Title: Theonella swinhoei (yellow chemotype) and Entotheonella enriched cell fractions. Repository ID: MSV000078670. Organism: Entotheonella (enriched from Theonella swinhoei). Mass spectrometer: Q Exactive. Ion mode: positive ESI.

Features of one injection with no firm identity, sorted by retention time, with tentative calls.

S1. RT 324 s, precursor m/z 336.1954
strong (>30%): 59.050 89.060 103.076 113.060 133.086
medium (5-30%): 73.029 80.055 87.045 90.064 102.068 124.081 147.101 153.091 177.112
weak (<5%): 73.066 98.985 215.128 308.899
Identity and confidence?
Fragments with one fitting formula: 113.060 C6H9O2+, 103.076 C5H11O2+, 89.060 C4H9O2+, 87.045 C4H7O2+, 73.029 C3H5O2+, 59.050 C3H7O+. Possible markers: 89.060 (polyethylene glycol unit).

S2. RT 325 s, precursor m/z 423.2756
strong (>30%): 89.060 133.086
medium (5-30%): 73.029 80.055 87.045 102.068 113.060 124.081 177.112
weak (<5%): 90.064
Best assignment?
Fragments with one fitting formula: 113.060 C6H9O2+, 89.060 C4H9O2+, 87.045 C4H7O2+, 73.029 C3H5O2+. Possible markers: 89.060 (polyethylene glycol unit).

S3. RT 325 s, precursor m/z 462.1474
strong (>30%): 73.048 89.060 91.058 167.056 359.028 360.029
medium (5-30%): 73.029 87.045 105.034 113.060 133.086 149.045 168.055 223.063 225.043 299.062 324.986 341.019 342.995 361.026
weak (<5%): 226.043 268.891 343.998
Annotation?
Likely siloxane background ion. Estimated probability 0.95.

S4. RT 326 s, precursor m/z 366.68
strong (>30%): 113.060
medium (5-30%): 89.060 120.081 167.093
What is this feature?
Fragments with one fitting formula: 120.081 C8H10N+, 113.060 C6H9O2+, 89.060 C4H9O2+. Possible markers: 120.081 (phenylalanine immonium).

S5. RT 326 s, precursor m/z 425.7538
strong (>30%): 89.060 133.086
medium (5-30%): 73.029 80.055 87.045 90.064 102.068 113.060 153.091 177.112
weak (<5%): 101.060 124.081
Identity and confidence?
Fragments with one fitting formula: 113.060 C6H9O2+, 89.060 C4H9O2+, 87.045 C4H7O2+, 73.029 C3H5O2+. Possible markers: 89.060 (polyethylene glycol unit).

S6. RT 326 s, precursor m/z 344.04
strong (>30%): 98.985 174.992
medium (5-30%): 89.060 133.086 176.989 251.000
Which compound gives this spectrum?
Fragments with one fitting formula: 89.060 C4H9O2+.

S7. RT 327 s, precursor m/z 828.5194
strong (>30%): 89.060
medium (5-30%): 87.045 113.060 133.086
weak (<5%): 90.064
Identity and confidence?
Fragments with one fitting formula: 113.060 C6H9O2+, 89.060 C4H9O2+, 87.045 C4H7O2+. Possible markers: 89.060 (polyethylene glycol unit).

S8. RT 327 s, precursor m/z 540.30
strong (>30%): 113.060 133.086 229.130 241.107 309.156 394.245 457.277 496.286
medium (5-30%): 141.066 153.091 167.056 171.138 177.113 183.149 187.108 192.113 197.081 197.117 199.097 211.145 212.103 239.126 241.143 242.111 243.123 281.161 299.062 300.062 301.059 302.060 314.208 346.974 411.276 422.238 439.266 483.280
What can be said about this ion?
Fragments with one fitting formula: 113.060 C6H9O2+.

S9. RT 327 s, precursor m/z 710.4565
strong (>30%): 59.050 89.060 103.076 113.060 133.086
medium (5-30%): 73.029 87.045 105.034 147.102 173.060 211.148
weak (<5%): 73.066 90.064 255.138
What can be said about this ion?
Fragments with one fitting formula: 113.060 C6H9O2+, 103.076 C5H11O2+, 89.060 C4H9O2+, 87.045 C4H7O2+, 73.029 C3H5O2+, 59.050 C3H7O+. Possible markers: 89.060 (polyethylene glycol unit).

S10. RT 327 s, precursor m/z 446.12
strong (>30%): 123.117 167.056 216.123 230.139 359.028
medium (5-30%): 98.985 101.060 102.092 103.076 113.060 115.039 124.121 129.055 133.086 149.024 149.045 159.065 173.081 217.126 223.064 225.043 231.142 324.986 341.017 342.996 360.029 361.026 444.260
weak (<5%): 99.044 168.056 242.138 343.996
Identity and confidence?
Fragments with one fitting formula: 129.055 C6H9O3+, 123.117 C9H15+, 115.039 C5H7O3+, 113.060 C6H9O2+, 103.076 C5H11O2+, 102.092 C5H12NO+, 101.060 C5H9O2+.

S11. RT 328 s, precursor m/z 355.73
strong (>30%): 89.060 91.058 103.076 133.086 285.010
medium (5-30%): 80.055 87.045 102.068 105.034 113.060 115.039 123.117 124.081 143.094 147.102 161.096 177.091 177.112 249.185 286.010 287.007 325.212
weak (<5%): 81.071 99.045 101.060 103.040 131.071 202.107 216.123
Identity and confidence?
Fragments with one fitting formula: 123.117 C9H15+, 115.039 C5H7O3+, 113.060 C6H9O2+, 103.076 C5H11O2+, 89.060 C4H9O2+, 87.045 C4H7O2+. Possible markers: 89.060 (polyethylene glycol unit).

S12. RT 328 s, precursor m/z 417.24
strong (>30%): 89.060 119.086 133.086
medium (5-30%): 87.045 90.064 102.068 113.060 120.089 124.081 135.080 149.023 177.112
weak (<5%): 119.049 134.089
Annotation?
Fragments with one fitting formula: 119.086 C9H11+, 113.060 C6H9O2+, 89.060 C4H9O2+, 87.045 C4H7O2+. Possible markers: 89.060 (polyethylene glycol unit).

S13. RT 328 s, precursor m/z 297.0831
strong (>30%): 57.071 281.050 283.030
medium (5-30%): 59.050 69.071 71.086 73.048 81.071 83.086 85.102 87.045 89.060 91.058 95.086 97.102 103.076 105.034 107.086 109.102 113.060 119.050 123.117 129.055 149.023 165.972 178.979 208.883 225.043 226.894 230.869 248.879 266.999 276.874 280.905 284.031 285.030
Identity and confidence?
Fragments with one fitting formula: 129.055 C6H9O3+, 113.060 C6H9O2+, 103.076 C5H11O2+, 95.086 C7H11+, 89.060 C4H9O2+, 87.045 C4H7O2+, 85.102 C6H13+, 83.086 C6H11+, 81.071 C6H9+, 71.086 C5H11+, 69.071 C5H9+. Possible markers: 89.060 (polyethylene glycol unit).

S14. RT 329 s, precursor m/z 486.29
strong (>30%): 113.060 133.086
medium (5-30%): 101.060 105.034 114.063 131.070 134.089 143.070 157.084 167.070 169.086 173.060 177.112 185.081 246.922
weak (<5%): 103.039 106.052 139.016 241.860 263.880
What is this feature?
Fragments with one fitting formula: 113.060 C6H9O2+, 101.060 C5H9O2+.

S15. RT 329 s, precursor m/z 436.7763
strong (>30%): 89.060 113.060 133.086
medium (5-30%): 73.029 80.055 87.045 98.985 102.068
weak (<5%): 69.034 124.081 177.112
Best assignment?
Fragments with one fitting formula: 113.060 C6H9O2+, 89.060 C4H9O2+, 87.045 C4H7O2+, 73.029 C3H5O2+. Possible markers: 89.060 (polyethylene glycol unit).

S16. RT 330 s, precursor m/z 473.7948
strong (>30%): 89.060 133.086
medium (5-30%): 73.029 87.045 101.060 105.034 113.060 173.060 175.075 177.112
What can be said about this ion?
Fragments with one fitting formula: 113.060 C6H9O2+, 101.060 C5H9O2+, 89.060 C4H9O2+, 87.045 C4H7O2+, 73.029 C3H5O2+. Possible markers: 89.060 (polyethylene glycol unit).
